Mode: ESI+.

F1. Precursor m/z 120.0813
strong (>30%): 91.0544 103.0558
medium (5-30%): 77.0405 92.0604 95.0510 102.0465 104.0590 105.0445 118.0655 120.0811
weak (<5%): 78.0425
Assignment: Composition C8H10N+; not identified further. May be an in-source fragment. Retention 0.5 min.

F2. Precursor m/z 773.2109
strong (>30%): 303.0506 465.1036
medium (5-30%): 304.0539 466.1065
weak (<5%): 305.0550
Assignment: Tentatively CC1OC(OCC2OC(Oc3cc(O)c4c(=O)c(OC5OC(CO)C(O)C(O)C5O)c(-c5ccc(O)c(O)c5)oc4c3)C(O)C(O)C2O)C(O)C(O)C1O or a related isomer (C33H40O21, [M+H]+). Class: Flavonoids. Estimated probability 0.53. Retention 3.1 min.
Peak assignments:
- 465.1036: C21H21O12+
- 303.0506: C15H11O7+

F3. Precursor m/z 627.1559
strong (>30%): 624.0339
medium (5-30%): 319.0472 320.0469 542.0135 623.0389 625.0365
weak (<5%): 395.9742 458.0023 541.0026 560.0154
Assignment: Composition C27H31O17+; not identified further. Some main peaks are unassigned, so the spectrum may be mixed. Retention 3.3 min.

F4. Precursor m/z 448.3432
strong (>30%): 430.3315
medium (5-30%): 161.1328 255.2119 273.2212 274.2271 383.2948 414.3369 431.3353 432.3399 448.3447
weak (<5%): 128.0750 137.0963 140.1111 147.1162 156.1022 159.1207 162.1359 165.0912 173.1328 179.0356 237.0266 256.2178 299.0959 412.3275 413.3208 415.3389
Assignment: Composition C27H46NO4+; not identified further. Retention 4.1 min.

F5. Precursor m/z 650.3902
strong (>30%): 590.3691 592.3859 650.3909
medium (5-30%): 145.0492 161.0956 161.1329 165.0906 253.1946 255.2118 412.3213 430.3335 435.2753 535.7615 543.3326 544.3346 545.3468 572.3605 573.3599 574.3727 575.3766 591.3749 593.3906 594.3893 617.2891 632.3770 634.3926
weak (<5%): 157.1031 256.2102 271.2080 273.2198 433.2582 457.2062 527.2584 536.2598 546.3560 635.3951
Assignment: Precursor loses C2H4O2 to 590.3691. Small ions: 161.1329 C12H17+. Retention 4.1 min.

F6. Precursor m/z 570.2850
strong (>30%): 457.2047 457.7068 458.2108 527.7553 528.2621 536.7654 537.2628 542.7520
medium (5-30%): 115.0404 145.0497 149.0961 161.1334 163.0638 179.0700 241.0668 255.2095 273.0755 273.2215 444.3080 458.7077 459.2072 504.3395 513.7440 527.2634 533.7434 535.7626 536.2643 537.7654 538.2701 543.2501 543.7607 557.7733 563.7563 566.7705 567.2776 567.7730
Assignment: Small ions: 161.1334 C12H17+. Retention 4.2 min.

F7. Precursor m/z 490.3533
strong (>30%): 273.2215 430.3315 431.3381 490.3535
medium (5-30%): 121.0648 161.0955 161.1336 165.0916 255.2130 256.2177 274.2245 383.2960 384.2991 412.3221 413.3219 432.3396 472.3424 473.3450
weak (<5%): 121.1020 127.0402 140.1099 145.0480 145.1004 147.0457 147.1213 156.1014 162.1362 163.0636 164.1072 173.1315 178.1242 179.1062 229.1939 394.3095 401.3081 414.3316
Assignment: Ion C29H48NO5+, likely [M+H]+ of C29H47NO5; structure open. Retention 4.2 min.

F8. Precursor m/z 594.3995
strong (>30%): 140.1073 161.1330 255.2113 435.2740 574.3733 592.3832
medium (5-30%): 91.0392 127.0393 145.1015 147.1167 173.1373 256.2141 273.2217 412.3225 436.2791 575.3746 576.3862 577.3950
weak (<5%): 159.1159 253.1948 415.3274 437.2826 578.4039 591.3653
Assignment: Composition C33H56NO8+; not identified further. This scan alone may not settle the call. Retention 4.4 min.

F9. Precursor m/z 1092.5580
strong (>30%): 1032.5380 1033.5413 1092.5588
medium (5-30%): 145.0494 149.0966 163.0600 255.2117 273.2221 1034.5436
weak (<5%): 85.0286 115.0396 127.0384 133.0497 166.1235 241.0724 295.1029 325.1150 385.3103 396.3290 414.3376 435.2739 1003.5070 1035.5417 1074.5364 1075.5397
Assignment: Best ion formula, uncertain: C52H86NO23+. Estimated probability 0.53. Retention 4.5 min.
Peak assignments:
- 1092.5588: C52H86NO23+ (precursor)
- 1035.5417: C50H83O22+ (loss of C2H3NO)
- 1032.5380: C50H82NO21+ (loss of C2H4O2)
- 414.3376: C27H44NO2+
- 273.2221: C19H29O+
- 255.2117: C19H27+
- 163.0600: C6H11O5+
- 149.0966: C10H13O+
- 145.0494: C6H9O4+
Possible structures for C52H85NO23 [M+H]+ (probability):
- CC(=O)OC1CC(C)CNC12OC1CC3C4CCC5CC(OC6OC(CO)C(OC7OC(CO)C(O)C(OC8OCC(O)C(O)C8O)C7OC7OC(CO)C(O)C(O)C7O)C(O)C6O)CCC5(C)C4CCC3(C)C1C2C, p=40%
- something else, p=60%

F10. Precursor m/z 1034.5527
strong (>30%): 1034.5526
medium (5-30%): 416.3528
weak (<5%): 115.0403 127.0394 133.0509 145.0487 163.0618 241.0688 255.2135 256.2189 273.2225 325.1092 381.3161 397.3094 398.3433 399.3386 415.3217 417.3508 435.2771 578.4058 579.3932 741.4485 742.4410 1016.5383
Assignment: [M+H]+ of C50H83NO21; probably Tomatine, CC1CCC2(NC1)OC1CC3C4CCC5CC(OC6OC(CO)C(OC7OC(CO)C(O)C(OC8OCC(O)C(O)C8O)C7OC7OC(CO)C(O)C(O)C7O)C(O)C6O)CCC5(C)C4CCC3(C)C1C2C or a near isomer. Class: Steroids and steroid derivatives. Estimated probability 0.85. Retention 4.5 min.
Peak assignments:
- 1034.5526: C50H84NO21+ (precursor)
- 742.4410: C38H64NO13+
- 579.3932: C33H55O8+
- 578.4058: C33H56NO7+
- 435.2771: C25H39O6+
- 416.3528: C27H46NO2+
- 415.3217: C27H43O3+
- 398.3433: C27H44NO+
- 381.3161: C27H41O+
- 325.1092: C19H17O5+
- 273.2225: C19H29O+
- 256.2189: C19H28+•
- 163.0618: C6H11O5+
- 133.0509: C5H9O4+
- 127.0394: C6H7O3+
- 115.0403: C5H7O3+
Possible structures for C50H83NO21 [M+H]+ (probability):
- Tomatine, CC1CCC2(NC1)OC1CC3C4CCC5CC(OC6OC(CO)C(OC7OC(CO)C(O)C(OC8OCC(O)C(O)C8O)C7OC7OC(CO)C(O)C(O)C7O)C(O)C6O)CCC5(C)C4CCC3(C)C1C2C, p=85%
- CC1CCC2(NC1)OC1CC3C4CCC5CC(OC6OC(CO)C(OC7OC(CO)C(OC8OCC(O)C(O)C8O)C(O)C7OC7OC(CO)C(O)C(O)C7O)C(O)C6O)CCC5(C)C4CCC3(C)C1C2C, p=4%
- something else, p=11%

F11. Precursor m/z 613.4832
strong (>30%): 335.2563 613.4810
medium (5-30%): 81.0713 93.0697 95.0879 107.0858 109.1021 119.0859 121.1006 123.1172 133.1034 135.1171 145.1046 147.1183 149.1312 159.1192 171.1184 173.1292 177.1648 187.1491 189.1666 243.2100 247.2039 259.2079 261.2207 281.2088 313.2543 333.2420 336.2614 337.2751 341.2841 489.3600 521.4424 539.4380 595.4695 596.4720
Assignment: Small ions: 173.1292 C8H17N2O2+, 135.1171 C10H15+, 123.1172 C9H15+, 119.0859 C9H11+, 109.1021 C8H13+, 107.0858 C8H11+, 93.0697 C7H9+. Retention 9.5 min.

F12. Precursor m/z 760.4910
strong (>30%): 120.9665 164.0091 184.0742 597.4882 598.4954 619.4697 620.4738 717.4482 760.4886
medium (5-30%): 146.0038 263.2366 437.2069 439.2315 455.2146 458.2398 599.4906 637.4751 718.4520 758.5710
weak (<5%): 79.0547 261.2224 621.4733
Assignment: Composition C41H72NNaO8P+; not identified further. Class: Glycerophospholipids. Estimated probability 0.98. Retention 10.3 min.
Peak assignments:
- 760.4886: C41H72NNaO8P+ (precursor)
- 717.4482: C39H67NaO8P+ (loss of C2H5N)
- 637.4751: C39H67NaO3P+
- 437.2069: C21H35NaO6P+
- 263.2366: C16H32NaO+
- 261.2224: C18H29O+
- 164.0091: C2H8NNaO4P+
- 79.0547: C6H7+

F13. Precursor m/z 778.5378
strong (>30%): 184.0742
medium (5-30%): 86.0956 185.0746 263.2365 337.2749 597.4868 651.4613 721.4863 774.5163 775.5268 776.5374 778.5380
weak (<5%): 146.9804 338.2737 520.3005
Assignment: Likely the lipid PC 36:6 (C44H76NO8P, [M+H]+). Estimated probability 0.71. Retention 10.4 min.
Peak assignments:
- 778.5380: C44H77NO8P+ (precursor)
- 597.4868: C32H70O7P+
- 337.2749: C21H37O3+
- 184.0742: C5H15NO4P+

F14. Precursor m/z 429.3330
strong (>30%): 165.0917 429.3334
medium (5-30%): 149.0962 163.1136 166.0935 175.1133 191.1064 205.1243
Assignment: Ranked ion formulas (unconfirmed): C23H45N2O5+ (score 0.21, explains 45%). Retention 10.5 min.

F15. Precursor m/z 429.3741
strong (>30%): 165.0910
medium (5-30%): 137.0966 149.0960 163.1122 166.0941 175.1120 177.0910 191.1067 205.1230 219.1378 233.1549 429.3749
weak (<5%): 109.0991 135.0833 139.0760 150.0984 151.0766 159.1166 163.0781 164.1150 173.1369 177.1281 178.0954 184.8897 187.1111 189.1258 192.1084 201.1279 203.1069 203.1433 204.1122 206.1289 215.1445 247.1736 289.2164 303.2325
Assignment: Ion C29H49O2+, likely [M+H]+ of C29H48O2; structure open. Class: Prenol lipids. Estimated probability 0.72. Retention 10.6 min.
Peak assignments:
- 429.3749: C29H49O2+ (precursor)
- 233.1549: C15H21O2+
- 205.1230: C13H17O2+
- 203.1069: C13H15O2+
- 201.1279: C14H17O+
- 191.1067: C12H15O2+
- 177.1281: C12H17O+
- 177.0910: C11H13O2+
- 175.1120: C12H15O+
- 165.0910: C10H13O2+
- 163.1122: C11H15O+
- 149.0960: C10H13O+
- 137.0966: C9H13O+
Possible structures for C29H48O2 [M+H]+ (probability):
- C=C(C)CCCC(C)CCCC(C)CCCC1(C)CCc2c(C)c(O)c(C)c(C)c2O1, p=30%
- C=C(C)C(CCC(C)CCCC(C)C)CCC1(C)CCc2c(C)c(O)c(C)c(C)c2O1, p=3%
- something else, p=67%

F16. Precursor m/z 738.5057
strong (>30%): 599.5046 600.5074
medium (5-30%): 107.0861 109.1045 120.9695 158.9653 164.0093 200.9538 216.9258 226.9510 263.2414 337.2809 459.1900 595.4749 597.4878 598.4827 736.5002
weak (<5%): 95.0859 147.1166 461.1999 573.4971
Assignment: Ion C39H74NNaO8P+, likely [M+Na]+ of C39H74NO8P; structure open. Class: Glycerophospholipids. Estimated probability 0.83. Retention 13.1 min.
Peak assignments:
- 599.5046: C37H68NaO4+
- 597.4878: C37H66NaO4+
- 164.0093: C2H8NNaO4P+
- 147.1166: C11H15+
- 120.9695: C2H2O4P+
- 107.0861: C8H11+
- 95.0859: C7H11+

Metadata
Organism: Solanum lycopersicum
Acquired on: maXis
Time: day 2
Extract: ethanol-water (19:1)
Setting: Grocery Store
Method: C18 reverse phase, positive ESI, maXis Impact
Treatment: fresh
Organic: yes
Strain: cherry tomato
Material: tomato fruit
Data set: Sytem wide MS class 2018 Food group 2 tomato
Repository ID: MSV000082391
